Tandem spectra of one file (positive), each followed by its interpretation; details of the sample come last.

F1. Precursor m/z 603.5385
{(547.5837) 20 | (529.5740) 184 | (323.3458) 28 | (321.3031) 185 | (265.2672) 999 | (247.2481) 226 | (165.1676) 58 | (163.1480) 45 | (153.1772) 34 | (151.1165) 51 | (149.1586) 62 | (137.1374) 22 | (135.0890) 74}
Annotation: Tentative composition C39H71O4+. This scan alone may not settle the call. Much of the strong signal is not assigned to this ion. It comes off at 17.1 min.

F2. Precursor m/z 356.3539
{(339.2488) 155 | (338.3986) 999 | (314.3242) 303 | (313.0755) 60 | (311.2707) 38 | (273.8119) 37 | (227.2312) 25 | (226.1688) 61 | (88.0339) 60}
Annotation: Tentative composition C22H46NO2+. Much of the strong signal is not assigned to this ion. It comes off at 17.1 min.

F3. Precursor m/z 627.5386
{(627.5383) 485 precursor | (395.3179) 102 C24H43O4+ | (341.3069) 999 C21H41O3+ | (267.2700) 84 C18H35O+ | (203.1806) 227 C15H23+ | (147.1177) 84 C11H15+ | (133.1020) 185 C10H13+ | (131.0864) 87 C10H11+ | (123.1175) 122 C9H15+ | (121.1019) 116 C9H13+ | (119.0862) 250 C9H11+ | (109.1018) 231 C8H13+ | (107.0861) 108 C8H11+ | (105.0705) 194 C8H9+ | (97.1017) 166 C7H13+ | (95.0861) 413 C7H11+ | (93.0704) 165 C7H9+ | (91.0547) 223 C7H7+}
Annotation: Tentative composition C41H71O4+. It comes off at 17.1 min.

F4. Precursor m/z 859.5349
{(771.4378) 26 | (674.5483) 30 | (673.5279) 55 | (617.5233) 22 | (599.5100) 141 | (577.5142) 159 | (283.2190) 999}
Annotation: Tentative composition C43H81NaO13P+. This scan alone may not settle the call. It comes off at 17.0 min.

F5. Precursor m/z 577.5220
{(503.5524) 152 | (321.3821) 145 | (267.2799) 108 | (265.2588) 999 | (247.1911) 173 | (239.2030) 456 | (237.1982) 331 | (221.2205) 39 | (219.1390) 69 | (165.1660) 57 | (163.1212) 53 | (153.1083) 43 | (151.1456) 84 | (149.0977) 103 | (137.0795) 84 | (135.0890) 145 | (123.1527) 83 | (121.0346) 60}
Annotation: Tentative composition C37H69O4+. Much of the strong signal is not assigned to this ion. It comes off at 17.0 min.

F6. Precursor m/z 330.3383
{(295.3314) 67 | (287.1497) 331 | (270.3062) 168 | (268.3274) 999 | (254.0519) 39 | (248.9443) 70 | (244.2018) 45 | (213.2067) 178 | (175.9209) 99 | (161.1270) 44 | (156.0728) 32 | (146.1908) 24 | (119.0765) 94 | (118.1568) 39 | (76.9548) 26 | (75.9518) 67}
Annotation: Tentative composition C20H44NO2+. Much of the strong signal is not assigned to this ion. It comes off at 17.1 min.

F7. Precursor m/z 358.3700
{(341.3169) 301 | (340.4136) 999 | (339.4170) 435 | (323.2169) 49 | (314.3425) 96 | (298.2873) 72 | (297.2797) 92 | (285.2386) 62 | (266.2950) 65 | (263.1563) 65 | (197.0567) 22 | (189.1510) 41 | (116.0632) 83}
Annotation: Tentative composition C22H48NO2+. It comes off at 17.1 min.

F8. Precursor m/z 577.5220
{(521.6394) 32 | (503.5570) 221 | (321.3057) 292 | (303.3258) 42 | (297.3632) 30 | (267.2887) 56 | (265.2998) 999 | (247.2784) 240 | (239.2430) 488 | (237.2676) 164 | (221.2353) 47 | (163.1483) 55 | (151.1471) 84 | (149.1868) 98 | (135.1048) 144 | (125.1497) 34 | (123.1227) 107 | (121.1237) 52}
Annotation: Tentative composition C37H69O4+. This scan alone may not settle the call. Much of the strong signal is not assigned to this ion. It comes off at 17.2 min.

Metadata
Sample origin: Homo sapiens
Mass spectrometer: LTQ Orbitrap Velos
Treatment: viral protein NSP9 plasmid
Time: 48 h
Strain: HEK293T
Material: cells
Data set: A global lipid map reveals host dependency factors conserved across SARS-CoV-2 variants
